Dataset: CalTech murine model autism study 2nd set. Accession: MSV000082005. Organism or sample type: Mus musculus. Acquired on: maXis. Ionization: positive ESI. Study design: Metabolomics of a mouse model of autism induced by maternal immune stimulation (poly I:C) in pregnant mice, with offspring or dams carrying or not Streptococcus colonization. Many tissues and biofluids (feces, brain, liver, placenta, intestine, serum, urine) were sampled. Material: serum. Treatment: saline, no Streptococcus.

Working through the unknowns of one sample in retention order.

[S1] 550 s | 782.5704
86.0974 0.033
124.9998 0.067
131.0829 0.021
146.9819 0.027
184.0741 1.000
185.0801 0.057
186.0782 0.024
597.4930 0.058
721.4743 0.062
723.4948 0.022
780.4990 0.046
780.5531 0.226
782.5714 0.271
Best ion formula, uncertain: C44H81NO8P+. Likely class: Glycerophospholipids. Confidence 0.70.
Peak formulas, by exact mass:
- 124.9998 C2H6O4P+
- 184.0741 C5H15NO4P+
- 782.5714 precursor

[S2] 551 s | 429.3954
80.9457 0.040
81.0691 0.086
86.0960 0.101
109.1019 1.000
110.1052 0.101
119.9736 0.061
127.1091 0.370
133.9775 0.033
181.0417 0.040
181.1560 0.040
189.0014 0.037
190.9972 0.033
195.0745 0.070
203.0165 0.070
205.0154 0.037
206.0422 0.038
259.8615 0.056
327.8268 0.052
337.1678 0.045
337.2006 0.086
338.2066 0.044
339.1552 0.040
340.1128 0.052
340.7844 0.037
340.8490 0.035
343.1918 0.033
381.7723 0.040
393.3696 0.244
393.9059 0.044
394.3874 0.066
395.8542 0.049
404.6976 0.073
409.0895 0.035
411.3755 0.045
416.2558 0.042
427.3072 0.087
Not annotated.

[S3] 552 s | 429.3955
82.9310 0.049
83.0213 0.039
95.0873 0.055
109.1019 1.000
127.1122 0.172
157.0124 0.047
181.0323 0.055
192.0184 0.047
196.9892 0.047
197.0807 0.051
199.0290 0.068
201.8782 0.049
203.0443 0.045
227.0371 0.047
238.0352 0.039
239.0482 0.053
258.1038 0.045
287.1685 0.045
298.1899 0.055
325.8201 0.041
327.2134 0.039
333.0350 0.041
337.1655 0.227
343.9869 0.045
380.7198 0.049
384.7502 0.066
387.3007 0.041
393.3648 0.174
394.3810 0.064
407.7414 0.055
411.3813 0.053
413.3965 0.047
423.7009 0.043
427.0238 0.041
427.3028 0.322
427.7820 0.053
Best ion formula, uncertain: C26H53O4+. Confidence 0.82.
Peak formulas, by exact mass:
- 109.1019 C8H13+
- 127.1122 C8H15O+
- 411.3813 C26H51O3+ (loss of H2O)

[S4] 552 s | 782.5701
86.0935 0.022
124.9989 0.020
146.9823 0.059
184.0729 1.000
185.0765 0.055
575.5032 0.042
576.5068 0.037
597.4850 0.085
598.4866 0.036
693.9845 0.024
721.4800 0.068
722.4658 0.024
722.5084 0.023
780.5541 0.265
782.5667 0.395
Best ion formula, uncertain: C44H81NO8P+. Confidence 0.70.
Peak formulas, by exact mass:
- 184.0729 C5H15NO4P+
- 575.5032 C37H67O4+
- 782.5667 precursor

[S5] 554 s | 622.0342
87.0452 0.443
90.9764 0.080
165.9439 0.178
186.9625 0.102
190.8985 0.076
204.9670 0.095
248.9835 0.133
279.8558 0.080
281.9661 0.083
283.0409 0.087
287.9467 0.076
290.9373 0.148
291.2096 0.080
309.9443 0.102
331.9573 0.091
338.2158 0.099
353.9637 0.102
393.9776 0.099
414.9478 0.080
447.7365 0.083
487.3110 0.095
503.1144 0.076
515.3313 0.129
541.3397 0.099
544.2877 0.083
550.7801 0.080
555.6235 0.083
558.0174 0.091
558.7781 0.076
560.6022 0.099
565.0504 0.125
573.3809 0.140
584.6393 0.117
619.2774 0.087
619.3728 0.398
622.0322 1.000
Mass differences fit CH2O2 + H2O to 558.0174.

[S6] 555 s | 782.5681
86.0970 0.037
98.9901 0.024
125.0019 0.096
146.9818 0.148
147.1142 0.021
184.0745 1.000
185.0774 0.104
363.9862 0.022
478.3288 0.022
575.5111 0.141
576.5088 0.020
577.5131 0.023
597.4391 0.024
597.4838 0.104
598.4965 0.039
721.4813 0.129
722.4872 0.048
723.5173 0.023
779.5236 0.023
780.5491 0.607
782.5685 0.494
Best ion formula, uncertain: C44H81NO8P+.

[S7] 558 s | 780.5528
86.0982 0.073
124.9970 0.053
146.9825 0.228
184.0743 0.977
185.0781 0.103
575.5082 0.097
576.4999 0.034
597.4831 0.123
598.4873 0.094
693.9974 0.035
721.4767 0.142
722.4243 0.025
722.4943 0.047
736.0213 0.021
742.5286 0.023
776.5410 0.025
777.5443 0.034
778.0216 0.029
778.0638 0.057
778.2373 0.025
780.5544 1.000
Best ion formula, uncertain: C42H80NNaO8P+. Confidence 0.62.
Peak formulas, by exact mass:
- 146.9825 C2H5NaO4P+
- 721.4767 C39H71NaO8P+ (loss of C3H9N)
- 780.5544 precursor

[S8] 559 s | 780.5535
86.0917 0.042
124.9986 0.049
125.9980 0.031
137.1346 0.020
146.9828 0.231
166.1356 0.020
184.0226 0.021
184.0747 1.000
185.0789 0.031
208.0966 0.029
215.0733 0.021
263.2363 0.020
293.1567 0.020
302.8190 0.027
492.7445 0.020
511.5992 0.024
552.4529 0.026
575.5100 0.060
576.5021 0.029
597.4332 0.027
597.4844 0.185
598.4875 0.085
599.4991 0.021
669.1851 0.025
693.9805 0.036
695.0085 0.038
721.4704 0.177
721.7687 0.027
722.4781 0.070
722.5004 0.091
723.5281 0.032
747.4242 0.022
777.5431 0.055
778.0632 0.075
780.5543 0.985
Best ion formula, uncertain: C42H80NNaO8P+. Confidence 0.62.
Peak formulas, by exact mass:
- 146.9828 C2H5NaO4P+
- 722.4781 C38H70NNaO8P+ (loss of C4H10)
- 780.5543 precursor

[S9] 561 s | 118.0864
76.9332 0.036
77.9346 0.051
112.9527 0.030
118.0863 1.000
Ion formula C5H12NO2+; adduct and structure open.

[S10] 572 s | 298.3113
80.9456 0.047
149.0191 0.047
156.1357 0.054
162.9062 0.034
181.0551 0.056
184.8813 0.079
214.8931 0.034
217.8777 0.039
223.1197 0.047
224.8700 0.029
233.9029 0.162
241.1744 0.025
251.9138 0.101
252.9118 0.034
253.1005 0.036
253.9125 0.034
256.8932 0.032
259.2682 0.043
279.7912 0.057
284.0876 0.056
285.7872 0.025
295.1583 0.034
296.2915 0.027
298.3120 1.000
Best ion formula, uncertain: C19H40NO+.

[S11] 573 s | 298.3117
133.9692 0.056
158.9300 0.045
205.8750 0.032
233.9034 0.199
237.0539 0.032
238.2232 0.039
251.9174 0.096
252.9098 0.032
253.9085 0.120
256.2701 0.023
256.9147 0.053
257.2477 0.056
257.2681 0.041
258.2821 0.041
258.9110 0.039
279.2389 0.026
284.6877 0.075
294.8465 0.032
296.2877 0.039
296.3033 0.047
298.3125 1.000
Best ion formula, uncertain: C19H40NO+. This scan alone may not settle the call.

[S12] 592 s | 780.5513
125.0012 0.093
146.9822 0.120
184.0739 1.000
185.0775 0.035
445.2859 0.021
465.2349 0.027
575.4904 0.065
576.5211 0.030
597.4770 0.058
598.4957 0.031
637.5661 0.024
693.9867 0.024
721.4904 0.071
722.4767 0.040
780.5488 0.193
Ion C44H79NO8P+, likely [M+H]+ of C44H78NO8P; structure open. Confidence 0.84.
Peak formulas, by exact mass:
- 125.0012 C2H6O4P+
- 184.0739 C5H15NO4P+
- 722.4767 C40H69NO8P+ (loss of C4H10)
- 780.5488 precursor

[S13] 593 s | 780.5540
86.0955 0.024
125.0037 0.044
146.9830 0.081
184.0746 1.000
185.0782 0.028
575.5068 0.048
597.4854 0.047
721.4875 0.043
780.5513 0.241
Best ion formula, uncertain: C42H80NNaO8P+. Likely class: Glycerophospholipids. Confidence 0.62.
Peak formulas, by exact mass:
- 146.9830 C2H5NaO4P+
- 575.5068 C37H67O4+
- 780.5513 precursor

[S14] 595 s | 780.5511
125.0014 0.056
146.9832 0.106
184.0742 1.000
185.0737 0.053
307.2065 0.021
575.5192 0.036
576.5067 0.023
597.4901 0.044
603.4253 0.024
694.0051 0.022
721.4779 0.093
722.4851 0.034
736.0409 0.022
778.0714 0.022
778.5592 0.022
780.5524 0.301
Ion C44H79NO8P+, likely [M+H]+ of C44H78NO8P; structure open. Confidence 0.85.
Peak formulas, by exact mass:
- 146.9832 C4H4O4P+
- 184.0742 C5H15NO4P+
- 721.4779 C41H70O8P+ (loss of C3H9N)
- 780.5524 precursor

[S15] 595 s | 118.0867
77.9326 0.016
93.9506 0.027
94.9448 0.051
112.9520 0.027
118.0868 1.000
Ion formula C5H12NO2+; adduct and structure open.
